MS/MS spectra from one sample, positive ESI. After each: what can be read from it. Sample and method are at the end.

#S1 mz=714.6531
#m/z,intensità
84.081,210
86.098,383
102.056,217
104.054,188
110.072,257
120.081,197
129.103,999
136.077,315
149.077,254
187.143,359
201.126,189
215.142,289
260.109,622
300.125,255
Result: Fragments with one fitting formula: 120.081 C8H10N+, 84.081 C5H10N+. Possible markers: 120.081 (phenylalanine immonium), 84.081 (lysine or pipecolate immonium). tR 3.9 min.

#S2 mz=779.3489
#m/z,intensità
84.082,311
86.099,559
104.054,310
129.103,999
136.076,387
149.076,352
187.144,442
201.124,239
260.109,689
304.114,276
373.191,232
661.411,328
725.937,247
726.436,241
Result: Fragments with one fitting formula: 136.076 C8H10NO+. Possible markers: 136.076 (tyrosine immonium). tR 3.9 min.

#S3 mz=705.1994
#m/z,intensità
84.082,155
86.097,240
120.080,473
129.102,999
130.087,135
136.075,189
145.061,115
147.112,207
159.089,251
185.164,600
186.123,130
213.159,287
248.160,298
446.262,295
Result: Fragments with one fitting formula: 130.087 C6H12NO2+, 120.080 C8H10N+, 86.097 C5H12N+. Possible markers: 120.080 (phenylalanine immonium), 86.097 (leucine or isoleucine immonium). tR 4.0 min.

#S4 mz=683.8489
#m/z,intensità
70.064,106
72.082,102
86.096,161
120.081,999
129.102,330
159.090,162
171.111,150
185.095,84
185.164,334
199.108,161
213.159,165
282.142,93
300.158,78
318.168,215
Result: Fragments with one fitting formula: 120.081 C8H10N+, 86.096 C5H12N+, 72.082 C4H10N+, 70.064 C4H8N+. Possible markers: 120.081 (phenylalanine immonium), 86.096 (leucine or isoleucine immonium). tR 4.1 min.

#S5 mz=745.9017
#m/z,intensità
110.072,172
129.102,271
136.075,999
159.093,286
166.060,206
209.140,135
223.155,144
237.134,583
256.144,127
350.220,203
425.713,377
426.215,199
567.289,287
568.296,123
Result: Not annotated. tR 4.3 min.

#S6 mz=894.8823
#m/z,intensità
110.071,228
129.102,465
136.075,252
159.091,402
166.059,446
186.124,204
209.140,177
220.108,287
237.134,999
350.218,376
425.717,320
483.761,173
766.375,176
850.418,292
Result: No confident match or formula. tR 4.3 min.

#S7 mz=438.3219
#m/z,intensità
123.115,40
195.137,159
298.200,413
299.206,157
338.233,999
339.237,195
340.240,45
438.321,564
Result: Tentative formulas, best first: C25H44NO5+ (score 0.48, explains 87%). tR 4.6 min.

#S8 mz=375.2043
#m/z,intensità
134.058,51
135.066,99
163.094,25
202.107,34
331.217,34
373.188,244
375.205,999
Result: Best ion formula, uncertain: C24H27N2O2+. A better scan would help confirm this. tR 4.7 min.

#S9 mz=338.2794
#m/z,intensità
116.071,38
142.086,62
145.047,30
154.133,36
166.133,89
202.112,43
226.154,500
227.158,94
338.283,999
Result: Tentative formulas, best first: C19H36N3O2+ (score 0.57, explains 70%). If right, neutral C19H35N3O2, [M+H]+. If C19H36N3O2+: fragments: 226.154 C11H20N3O2+, 166.133 C9H16N3+, 154.133 C8H16N3+, 142.086 C7H12NO2+, 116.071 C5H10NO2+. tR 5.0 min.

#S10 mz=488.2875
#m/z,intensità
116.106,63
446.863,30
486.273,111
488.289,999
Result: Best ion formula, uncertain: C28H39N3NaO3+. A better scan would help confirm this. tR 5.0 min.

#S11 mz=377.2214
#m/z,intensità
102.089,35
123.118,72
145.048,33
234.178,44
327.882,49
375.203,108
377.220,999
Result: Best ion formula, uncertain: C21H30FN2O3+. A better scan would help confirm this. tR 5.0 min.

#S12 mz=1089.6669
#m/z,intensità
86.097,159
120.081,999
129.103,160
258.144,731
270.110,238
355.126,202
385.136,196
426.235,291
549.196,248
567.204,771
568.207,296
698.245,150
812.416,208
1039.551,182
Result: Fragments with one fitting formula: 120.081 C8H10N+, 86.097 C5H12N+. Possible markers: 120.081 (phenylalanine immonium), 86.097 (leucine or isoleucine immonium). tR 5.0 min.

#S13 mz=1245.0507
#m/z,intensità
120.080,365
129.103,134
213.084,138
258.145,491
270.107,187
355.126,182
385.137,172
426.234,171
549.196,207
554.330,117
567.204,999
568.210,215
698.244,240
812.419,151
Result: Fragments with one fitting formula: 129.103 C6H13N2O+, 120.080 C8H10N+. Possible markers: 120.080 (phenylalanine immonium). tR 5.0 min.

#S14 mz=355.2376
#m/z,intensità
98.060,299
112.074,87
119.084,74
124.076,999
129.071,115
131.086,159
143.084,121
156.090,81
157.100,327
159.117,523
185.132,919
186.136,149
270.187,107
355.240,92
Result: Best ion formula, uncertain: C22H31N2O2+. tR 5.1 min.
Fragment ions: 98.060: C5H8NO+; 119.084: C9H11+; 124.076: C7H10NO+; 131.086: C10H11+; 143.084: C11H11+; 157.100: C12H13+; 159.117: C12H15+; 185.132: C14H17+; 355.240: precursor

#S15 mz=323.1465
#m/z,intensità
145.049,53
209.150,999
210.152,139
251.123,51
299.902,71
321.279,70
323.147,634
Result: Best ion formula, uncertain: C15H24NaO6+. A better scan would help confirm this. tR 5.4 min.
Fragment ions: 145.049: C6H9O4+; 209.150: C11H22NaO2+; 251.123: C12H20NaO4+ loss of C3H4O2; 323.147: precursor

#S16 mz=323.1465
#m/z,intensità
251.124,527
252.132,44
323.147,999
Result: Ion C15H24NaO6+, likely [M+Na]+ of C15H24O6; structure open. tR 5.5 min.
Fragment ions: 251.124: C12H20NaO4+ loss of C3H4O2; 323.147: precursor
Candidates for C15H24O6 [M+Na]+, with the chance of each: 2-[2-(2-prop-2-enoyloxypropoxy)propoxy]propyl prop-2-enoate, C=CC(=O)OCC(C)OCC(C)OCC(C)OC(=O)C=C: 14%; C=CC(=O)OC(C)COCC(C)OCC(C)OC(=O)C=C: 4%; none of these: 82%

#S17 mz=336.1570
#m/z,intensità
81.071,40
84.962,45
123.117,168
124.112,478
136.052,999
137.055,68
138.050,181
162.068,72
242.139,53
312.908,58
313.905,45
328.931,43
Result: Tentative formulas, best first: C13H26N3O5S+ (score 0.09, explains 75%). Fragments with one fitting formula: 124.112 C8H14N+, 123.117 C9H15+. tR 5.6 min.

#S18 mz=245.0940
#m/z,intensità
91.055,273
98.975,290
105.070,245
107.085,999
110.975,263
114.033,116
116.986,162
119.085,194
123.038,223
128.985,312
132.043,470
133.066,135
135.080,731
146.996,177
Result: Fragments with one fitting formula: 119.085 C9H11+, 107.085 C8H11+, 105.070 C8H9+. tR 5.7 min.

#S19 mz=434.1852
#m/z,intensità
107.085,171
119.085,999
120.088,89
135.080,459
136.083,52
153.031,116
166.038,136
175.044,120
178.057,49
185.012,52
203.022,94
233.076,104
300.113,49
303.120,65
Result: Fragments with one fitting formula: 119.085 C9H11+, 107.085 C8H11+. tR 5.7 min.

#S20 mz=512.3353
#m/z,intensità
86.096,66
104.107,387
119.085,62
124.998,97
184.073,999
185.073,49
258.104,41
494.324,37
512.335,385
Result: A weak lead: LPC 16:0;O, C24H50NO8P, [M+H]+. tR 6.0 min.
Fragment ions: 86.096: C5H12N+; 104.107: C5H14NO+; 119.085: C9H11+; 512.335: precursor

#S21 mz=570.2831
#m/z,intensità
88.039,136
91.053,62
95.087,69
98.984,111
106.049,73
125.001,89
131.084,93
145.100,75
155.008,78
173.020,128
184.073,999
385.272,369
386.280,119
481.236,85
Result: Probably LPS 22:6, C28H44NO9P, as [M+H]+. tR 6.2 min.
Fragment ions: 88.039: C3H6NO2+; 91.053: C7H7+; 98.984: H4O4P+; 106.049: C3H8NO3+; 131.084: C10H11+; 145.100: C11H13+; 173.020: C3H10O6P+; 386.280: C21H41NO3P+

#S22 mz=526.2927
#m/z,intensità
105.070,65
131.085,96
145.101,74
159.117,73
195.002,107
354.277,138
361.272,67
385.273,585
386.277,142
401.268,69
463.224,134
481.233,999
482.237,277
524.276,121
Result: Best ion formula, uncertain: C27H45NO7P+. Likely class: Glycerophospholipids. tR 6.2 min.
Fragment ions: 105.070: C8H9+; 131.085: C10H11+; 145.101: C11H13+; 159.117: C12H15+; 361.272: C23H37O3+; 385.273: C25H37O3+; 401.268: C25H37O4+; 463.224: C25H36O6P+ loss of C2H9NO; 481.233: C25H38O7P+ loss of C2H7N

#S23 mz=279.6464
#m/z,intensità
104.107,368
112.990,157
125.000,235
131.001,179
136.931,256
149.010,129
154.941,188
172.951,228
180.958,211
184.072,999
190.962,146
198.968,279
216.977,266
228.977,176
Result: No confident match or formula. tR 6.2 min.

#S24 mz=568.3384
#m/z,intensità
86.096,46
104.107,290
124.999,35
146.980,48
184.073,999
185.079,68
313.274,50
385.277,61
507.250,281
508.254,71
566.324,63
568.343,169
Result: Probably LPC 22:6, C30H50NO7P, as [M+H]+. tR 6.3 min.
Fragment ions: 86.096: C5H12N+; 104.107: C5H14NO+; 313.274: C19H37O3+; 568.343: precursor

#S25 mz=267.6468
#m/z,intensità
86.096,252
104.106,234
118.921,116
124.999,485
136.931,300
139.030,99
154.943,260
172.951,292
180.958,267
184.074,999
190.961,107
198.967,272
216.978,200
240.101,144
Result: Likely inorganic or metal-containing ion. A better scan would help confirm this. tR 6.3 min.

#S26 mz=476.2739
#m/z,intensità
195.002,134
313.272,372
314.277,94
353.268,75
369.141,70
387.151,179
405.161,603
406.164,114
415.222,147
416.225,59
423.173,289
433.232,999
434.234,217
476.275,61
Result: Probably LPE 16:0, C21H44NO7P, as [M+Na]+. tR 6.4 min.
Fragment ions: 195.002: C3H9NaO6P+; 313.272: C19H37O3+; 415.222: C19H37NaO6P+ loss of C2H7NO; 433.232: C19H39NaO7P+ loss of C2H5N; 476.275: precursor

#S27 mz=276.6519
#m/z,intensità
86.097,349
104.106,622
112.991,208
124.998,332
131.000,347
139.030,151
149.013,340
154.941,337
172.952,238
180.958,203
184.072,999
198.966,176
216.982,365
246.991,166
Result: Likely inorganic or metal-containing ion. A better scan would help confirm this. tR 6.4 min.

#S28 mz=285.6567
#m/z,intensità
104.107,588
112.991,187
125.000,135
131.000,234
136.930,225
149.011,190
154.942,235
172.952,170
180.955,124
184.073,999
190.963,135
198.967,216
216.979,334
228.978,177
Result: Likely inorganic or metal-containing ion. A better scan would help confirm this. tR 6.4 min.

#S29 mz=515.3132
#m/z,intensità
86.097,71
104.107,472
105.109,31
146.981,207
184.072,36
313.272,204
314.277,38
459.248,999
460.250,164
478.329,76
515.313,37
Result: Neutral losses: C4H8 to 459.248. Fragments with one fitting formula: 104.107 C5H14NO+, 86.097 C5H12N+. Possible markers: 104.107 (choline). tR 6.5 min.

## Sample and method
Species: Mus musculus
Instrument: impact
Preparation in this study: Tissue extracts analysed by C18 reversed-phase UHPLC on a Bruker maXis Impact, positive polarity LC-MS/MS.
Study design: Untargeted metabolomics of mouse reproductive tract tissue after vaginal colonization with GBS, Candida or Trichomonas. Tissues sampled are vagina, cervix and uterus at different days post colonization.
Material: vagina
Method: C18 RP-UHPLC positive maXis Impact
Keywords: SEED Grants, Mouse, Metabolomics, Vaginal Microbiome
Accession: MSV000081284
